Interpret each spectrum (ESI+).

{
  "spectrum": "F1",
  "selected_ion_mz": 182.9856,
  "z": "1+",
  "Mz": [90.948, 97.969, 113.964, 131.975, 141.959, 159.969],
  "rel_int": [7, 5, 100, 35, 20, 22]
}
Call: Likely inorganic or metal-containing ion. Retention 0.3 min.

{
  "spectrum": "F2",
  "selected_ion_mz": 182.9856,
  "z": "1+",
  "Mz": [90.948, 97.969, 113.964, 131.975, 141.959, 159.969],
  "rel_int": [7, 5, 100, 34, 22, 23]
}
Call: Likely inorganic or metal-containing ion. Retention 0.5 min.

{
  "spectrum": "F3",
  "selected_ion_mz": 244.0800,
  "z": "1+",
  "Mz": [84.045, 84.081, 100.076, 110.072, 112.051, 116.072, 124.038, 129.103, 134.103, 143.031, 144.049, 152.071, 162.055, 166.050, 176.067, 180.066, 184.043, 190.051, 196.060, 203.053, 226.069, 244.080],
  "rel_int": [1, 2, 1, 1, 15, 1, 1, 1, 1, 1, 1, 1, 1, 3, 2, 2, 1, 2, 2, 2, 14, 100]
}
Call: C8H15NNaO6+; most likely C8H15NO6 as [M+Na]+. No structure assigned. Likely class: Organooxygen compounds. Retention 0.5 min.
Structure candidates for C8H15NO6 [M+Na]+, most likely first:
- N-Acetyl-D-Mannosamine, CC(=O)NC(C=O)C(O)C(O)C(O)CO, p=0.29
- N-acetylglucosamine, CC(=O)NC1C(O)OC(CO)C(O)C1O, p=0.08
- not listed, p=0.63
Peak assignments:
- 244.080 precursor
- 226.069 C8H13NNaO5+
- 203.053 C6H12NaO6+
- 166.050 C8H8NO3+
- 152.071 C8H10NO2+
- 143.031 C4H8NaO4+
- 124.038 C4H7NNaO2+
- 116.072 C5H10NO2+
- 100.076 C5H10NO+
- 84.081 C5H10N+
- 84.045 C4H6NO+

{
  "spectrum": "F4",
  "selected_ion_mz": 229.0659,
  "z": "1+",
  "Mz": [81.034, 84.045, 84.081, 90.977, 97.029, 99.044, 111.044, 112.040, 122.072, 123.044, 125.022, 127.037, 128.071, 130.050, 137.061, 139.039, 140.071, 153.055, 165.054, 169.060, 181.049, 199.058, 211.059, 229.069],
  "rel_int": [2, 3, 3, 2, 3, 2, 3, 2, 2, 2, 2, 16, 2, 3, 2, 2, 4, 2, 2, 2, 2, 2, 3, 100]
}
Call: By mass alone: 153.055 C8H9O3+, 140.071 C7H10NO2+, 139.039 C7H7O3+, 137.061 C8H9O2+, 130.050 C5H8NO3+, 128.071 C6H10NO2+, 112.040 C5H6NO2+, 111.044 C6H7O2+, 97.029 C5H5O2+, 84.081 C5H10N+, 84.045 C4H6NO+, 81.034 C5H5O+. Often a marker: 84.081 (lysine or pipecolate immonium), 84.045 (glutamate or glutamine fragment); isomers are possible. Retention 0.5 min.

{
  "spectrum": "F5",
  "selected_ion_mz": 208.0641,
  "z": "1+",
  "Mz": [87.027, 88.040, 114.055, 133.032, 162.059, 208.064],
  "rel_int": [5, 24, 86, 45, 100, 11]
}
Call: Likely 2-(carboxymethylamino)-4-methylsulfanylbutanoic acid, CSCCC(NCC(=O)O)C(=O)O (C7H13NO4S, [M+H]+). Retention 0.5 min.
Structure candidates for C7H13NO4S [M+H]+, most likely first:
- 2-(carboxymethylamino)-4-methylsulfanylbutanoic acid, CSCCC(NCC(=O)O)C(=O)O, p=0.74
- not listed, p=0.26
Peak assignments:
- 208.064 precursor
- 162.059 C6H12NO2S+
- 133.032 C5H9O2S+ from *C(CCSC)C(=O)O
- 114.055 C5H8NO2+
- 88.040 C3H6NO2+
- 87.027 C4H7S+

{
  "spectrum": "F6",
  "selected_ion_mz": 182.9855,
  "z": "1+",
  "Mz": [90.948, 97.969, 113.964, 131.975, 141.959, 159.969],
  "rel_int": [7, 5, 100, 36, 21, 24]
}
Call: Likely inorganic or metal-containing ion. Retention 0.6 min.

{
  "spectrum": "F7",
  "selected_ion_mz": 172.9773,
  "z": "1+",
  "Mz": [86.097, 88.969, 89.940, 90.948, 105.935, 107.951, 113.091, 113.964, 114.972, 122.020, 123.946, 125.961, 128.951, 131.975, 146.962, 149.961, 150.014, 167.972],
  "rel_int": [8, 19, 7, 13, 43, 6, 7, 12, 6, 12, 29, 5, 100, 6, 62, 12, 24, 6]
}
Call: Likely inorganic or metal-containing ion. Retention 0.6 min.

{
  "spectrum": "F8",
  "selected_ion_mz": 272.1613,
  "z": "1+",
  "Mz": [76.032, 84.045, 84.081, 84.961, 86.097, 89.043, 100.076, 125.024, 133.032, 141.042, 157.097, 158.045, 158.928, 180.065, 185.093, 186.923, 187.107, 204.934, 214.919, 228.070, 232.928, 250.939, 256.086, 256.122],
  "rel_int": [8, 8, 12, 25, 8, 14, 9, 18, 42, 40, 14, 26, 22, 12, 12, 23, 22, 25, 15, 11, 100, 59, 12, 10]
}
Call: The ion is C12H22N3O4+. This scan alone may not settle the call. Some main peaks are unassigned, so the spectrum may be mixed. Retention 0.7 min.

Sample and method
Organism: Mus musculus
Mass spectrometer: Q Exactive
Preparation in this study: Fecal samples extracted with methanol-water (4:1) with sulfadimethoxine internal standard; reverse-phase C18 LC-MS on Q Exactive, positive electrospray.
Health: healthy
Time: day 96
Material: feces
Method: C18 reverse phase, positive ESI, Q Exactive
Extract: methanol-water (4:1)
Treatment: normal chow diet (control)
Study: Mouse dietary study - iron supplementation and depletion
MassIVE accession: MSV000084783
